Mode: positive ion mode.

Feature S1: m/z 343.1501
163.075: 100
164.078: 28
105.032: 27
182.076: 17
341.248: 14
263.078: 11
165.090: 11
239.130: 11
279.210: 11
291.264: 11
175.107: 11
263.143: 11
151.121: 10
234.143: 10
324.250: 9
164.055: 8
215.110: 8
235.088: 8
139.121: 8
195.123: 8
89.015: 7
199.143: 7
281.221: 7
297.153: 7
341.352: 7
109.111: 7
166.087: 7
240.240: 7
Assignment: Tentatively Di(propylene glycol) dibenzoate, CC(COCC(C)OC(=O)c1ccccc1)OC(=O)c1ccccc1 or a related isomer (C20H22O5, [M+H]+). This scan alone may not settle the call. Retention 359 s.
Candidates for C20H22O5 [M+H]+, with the chance of each: Di(propylene glycol) dibenzoate, CC(COCC(C)OC(=O)c1ccccc1)OC(=O)c1ccccc1, p=0.44 | 2-(2-benzoyloxypropoxy)propyl benzoate, CC(COC(=O)c1ccccc1)OCC(C)OC(=O)c1ccccc1, p=0.06 | 3-(3-benzoyloxypropoxy)propyl benzoate, O=C(OCCCOCCCOC(=O)c1ccccc1)c1ccccc1, p=0.06 | something else, p=0.44
Fragment ions: 105.032 C7H5O+ | 163.075 C10H11O2+ | 165.090 C10H13O2+ | 239.130 C13H19O4+ | 263.143 C19H19O+ (loss of CH4O4)

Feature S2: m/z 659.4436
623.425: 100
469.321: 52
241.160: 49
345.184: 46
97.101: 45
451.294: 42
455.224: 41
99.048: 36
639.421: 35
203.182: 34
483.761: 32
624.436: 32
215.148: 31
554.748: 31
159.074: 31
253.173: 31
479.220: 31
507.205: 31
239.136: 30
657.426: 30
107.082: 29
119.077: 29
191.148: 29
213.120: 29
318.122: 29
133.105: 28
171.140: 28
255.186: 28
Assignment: Mass differences fit 2 H2O to 623.425. Low-mass fragments fit 97.101 C7H13+. No formula scored well. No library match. Retention 359 s.

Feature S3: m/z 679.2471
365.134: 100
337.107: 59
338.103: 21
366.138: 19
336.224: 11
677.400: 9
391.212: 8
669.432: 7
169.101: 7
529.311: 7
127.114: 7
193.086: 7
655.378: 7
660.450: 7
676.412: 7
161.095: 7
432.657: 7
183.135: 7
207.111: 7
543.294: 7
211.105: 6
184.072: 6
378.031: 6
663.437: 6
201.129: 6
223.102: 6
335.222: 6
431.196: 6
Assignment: Ranked ion formulas (unconfirmed): C33H40N2NaO12+ 0.09. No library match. Retention 362 s.

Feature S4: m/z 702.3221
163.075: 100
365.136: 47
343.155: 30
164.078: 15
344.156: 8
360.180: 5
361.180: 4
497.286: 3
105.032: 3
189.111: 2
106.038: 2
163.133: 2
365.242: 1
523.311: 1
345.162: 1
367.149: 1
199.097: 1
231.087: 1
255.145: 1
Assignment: Ion formula probably C40H48NO10+. This ion alone may not settle the call. Retention 365 s.
Fragment ions: 163.075 C10H11O2+ | 343.155 C20H23O5+ | 360.180 C20H26NO5+ | 361.180 C24H25O3+

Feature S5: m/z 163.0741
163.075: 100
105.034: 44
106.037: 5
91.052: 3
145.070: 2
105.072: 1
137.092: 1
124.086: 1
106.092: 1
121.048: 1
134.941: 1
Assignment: The ion is C10H11O2+. This scan alone may not settle the call. Retention 366 s.
Candidates for C10H10O2 [M+H]+, with the chance of each: Allyl benzoate, C=CCOC(=O)c1ccccc1, p=0.26 | Benzoylacetone, CC(=O)CC(=O)c1ccccc1, p=0.16 | cyclopropyl benzoate, O=C(OC1CC1)c1ccccc1, p=0.05 | 2-(oxiran-2-yl)-1-phenylethanone, O=C(CC1CO1)c1ccccc1, p=0.03 | something else, p=0.50
Fragment ions: 105.034 C7H5O+ (loss of C3H6O) | 163.075 precursor

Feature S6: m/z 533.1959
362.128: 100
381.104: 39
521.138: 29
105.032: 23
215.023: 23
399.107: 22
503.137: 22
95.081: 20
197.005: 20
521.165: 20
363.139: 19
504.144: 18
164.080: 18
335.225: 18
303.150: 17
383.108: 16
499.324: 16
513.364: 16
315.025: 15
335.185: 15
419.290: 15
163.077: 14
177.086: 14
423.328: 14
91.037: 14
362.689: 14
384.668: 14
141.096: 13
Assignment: Ranked ion formulas (unconfirmed): C22H33N2O13+ 0.08. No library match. Retention 367 s.

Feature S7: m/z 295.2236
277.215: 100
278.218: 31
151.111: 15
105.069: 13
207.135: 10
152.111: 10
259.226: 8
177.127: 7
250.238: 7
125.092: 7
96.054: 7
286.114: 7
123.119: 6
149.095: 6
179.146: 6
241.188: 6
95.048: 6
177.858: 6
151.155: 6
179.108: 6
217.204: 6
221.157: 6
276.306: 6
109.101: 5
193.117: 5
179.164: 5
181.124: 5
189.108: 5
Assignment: Ion formula probably C18H31O3+. Retention 367 s.
Fragment ions: 95.048 C6H7O+ | 105.069 C8H9+ | 109.101 C8H13+ | 149.095 C10H13O+ | 151.111 C10H15O+ | 177.127 C12H17O+ | 179.108 C11H15O2+ | 181.124 C11H17O2+ | 277.215 C18H29O2+ (loss of H2O)

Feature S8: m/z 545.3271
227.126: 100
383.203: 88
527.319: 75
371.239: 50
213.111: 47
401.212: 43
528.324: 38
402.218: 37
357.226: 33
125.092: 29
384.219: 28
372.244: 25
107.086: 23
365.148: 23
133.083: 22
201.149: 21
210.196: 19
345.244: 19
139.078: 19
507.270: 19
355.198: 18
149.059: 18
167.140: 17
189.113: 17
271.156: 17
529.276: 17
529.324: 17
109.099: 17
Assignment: Mass differences fit H2O to 527.319. Low-mass fragments fit 107.086 C8H11+. No formula scored well. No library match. Retention 369 s.

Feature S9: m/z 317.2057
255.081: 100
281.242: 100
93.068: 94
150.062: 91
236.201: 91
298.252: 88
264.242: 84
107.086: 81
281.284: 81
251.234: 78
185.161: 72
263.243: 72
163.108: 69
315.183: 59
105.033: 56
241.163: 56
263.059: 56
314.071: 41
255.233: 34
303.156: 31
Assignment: The ion is C18H30NaO3+. This ion alone may not settle the call. Some main peaks are unassigned, so the spectrum may be mixed. Retention 372 s.

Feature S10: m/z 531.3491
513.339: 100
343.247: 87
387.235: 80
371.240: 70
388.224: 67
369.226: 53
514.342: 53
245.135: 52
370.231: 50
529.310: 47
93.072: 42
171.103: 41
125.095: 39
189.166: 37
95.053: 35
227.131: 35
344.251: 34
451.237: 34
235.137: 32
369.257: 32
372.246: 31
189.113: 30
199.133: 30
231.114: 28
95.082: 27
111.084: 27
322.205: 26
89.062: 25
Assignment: Mass differences fit H2O to 513.339. Low-mass fragments fit 93.072 C7H9+. No formula scored well. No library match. Retention 377 s.

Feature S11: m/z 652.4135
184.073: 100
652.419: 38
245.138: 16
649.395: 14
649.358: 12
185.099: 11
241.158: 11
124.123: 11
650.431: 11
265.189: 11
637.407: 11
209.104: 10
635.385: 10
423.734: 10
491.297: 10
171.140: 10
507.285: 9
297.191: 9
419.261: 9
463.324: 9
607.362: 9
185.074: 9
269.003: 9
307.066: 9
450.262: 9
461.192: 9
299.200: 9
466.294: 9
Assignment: Mass differences fit NH3 to 635.385. No formula scored well. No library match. Retention 380 s.

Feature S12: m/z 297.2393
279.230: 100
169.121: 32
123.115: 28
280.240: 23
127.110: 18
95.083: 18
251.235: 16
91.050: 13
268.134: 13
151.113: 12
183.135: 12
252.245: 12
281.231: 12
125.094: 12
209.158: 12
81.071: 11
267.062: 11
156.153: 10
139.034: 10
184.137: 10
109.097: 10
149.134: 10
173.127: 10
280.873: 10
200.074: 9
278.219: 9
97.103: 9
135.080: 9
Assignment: The ion is C18H33O3+. This scan alone may not settle the call. Retention 381 s.
Fragment ions: 81.071 C6H9+ | 97.103 C7H13+ | 125.094 C8H13O+ | 135.080 C9H11O+ | 149.134 C11H17+ | 151.113 C10H15O+ | 169.121 C10H17O2+ | 251.235 C17H31O+ (loss of CH2O2) | 279.230 C18H31O2+ (loss of H2O)

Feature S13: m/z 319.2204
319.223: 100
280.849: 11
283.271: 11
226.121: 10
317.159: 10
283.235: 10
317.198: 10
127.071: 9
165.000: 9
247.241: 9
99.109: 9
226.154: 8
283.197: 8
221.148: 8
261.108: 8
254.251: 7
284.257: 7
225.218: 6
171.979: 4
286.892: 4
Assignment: Ion formula probably C18H32NaO3+. This ion alone may not settle the call. Retention 381 s.

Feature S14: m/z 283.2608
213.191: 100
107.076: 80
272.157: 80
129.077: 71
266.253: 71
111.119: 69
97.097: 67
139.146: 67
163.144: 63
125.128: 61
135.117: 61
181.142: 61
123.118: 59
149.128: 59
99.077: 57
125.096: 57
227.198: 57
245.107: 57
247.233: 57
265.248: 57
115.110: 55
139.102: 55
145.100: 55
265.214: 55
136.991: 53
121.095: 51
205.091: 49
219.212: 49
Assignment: Ion formula probably C18H35O2+. This scan alone may not settle the call. Some main peaks are unassigned, so the spectrum may be mixed. Retention 381 s.

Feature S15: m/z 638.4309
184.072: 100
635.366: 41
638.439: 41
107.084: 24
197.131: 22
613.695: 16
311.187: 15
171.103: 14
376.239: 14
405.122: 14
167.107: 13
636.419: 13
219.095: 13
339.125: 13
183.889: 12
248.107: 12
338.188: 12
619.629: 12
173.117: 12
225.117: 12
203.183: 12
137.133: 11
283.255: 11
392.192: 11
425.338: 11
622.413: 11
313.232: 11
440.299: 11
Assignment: Ion formula probably C32H65NO9P+. This scan alone may not settle the call. Retention 386 s.
Fragment ions: 107.084 C8H11+ | 137.133 C10H17+ | 167.107 C10H15O2+ | 171.103 C9H15O3+ | 173.117 C9H17O3+ | 184.072 C5H15NO4P+ | 311.187 C17H27O5+ | 622.413 C31H61NO9P+ (loss of CH4) | 638.439 precursor

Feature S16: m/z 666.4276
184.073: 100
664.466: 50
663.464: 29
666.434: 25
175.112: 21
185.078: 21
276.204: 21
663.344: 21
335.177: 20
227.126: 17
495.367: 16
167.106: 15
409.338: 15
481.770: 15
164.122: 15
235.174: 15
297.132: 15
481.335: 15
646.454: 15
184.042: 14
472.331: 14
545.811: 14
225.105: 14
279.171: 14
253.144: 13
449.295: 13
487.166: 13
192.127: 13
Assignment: Likely the lipid PC 25:1;O2 (C33H64NO10P, [M+H]+). This scan alone may not settle the call. Retention 390 s.
Fragment ions: 167.106 C10H15O2+ | 175.112 C12H15O+ | 184.073 C5H15NO4P+ | 227.126 C12H19O4+ | 253.144 C14H21O4+ | 279.171 C13H28O4P+ | 297.132 C15H21O6+ | 495.367 C29H51O6+ | 666.434 precursor

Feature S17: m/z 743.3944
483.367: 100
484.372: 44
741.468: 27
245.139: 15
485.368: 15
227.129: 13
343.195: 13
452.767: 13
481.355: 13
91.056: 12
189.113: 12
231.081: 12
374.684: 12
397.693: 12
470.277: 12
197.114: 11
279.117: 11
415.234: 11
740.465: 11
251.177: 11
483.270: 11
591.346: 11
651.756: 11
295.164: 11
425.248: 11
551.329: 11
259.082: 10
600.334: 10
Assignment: Likely the lipid PI 25:1;O2 (C34H63O15P, [M+H]+). This scan alone may not settle the call. Retention 390 s.
Fragment ions: 91.056 C7H7+ | 189.113 C9H17O4+ | 227.129 C12H19O4+ | 231.081 C17H11O+ | 245.139 C12H21O5+ | 259.082 C11H15O7+ | 415.234 C21H35O8+ | 483.270 C22H44O9P+ | 483.367 C28H51O6+ | 485.368 C31H49O4+ | 551.329 C27H52O9P+

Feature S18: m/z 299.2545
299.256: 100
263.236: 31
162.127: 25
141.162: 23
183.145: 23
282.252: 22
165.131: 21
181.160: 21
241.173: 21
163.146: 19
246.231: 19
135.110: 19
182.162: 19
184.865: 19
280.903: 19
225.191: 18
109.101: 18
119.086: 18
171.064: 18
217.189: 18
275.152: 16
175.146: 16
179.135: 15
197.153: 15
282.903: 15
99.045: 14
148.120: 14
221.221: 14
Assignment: Ion formula probably C18H35O3+. This scan alone may not settle the call. Some main peaks are unassigned, so the spectrum may be mixed. Retention 392 s.

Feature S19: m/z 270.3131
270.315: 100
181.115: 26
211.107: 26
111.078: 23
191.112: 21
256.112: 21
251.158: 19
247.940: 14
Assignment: Ion formula probably C18H40N+. This scan alone may not settle the call. Some main peaks are unassigned, so the spectrum may be mixed. Retention 395 s.

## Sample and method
Acquired on: maXis
Study design: Healthy volunteers wore silver-threaded (X-Static) and non-silver T-shirts in alternating phases over about 11 weeks. Skin swabs from armpits, chest and back, plus shirt swabs, were profiled by LC-MS/MS to see how silver clothing changes skin chemistry and microbiome.
Run type: blank
Method: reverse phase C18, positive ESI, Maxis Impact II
Project: Lululemon clothes study
Accession: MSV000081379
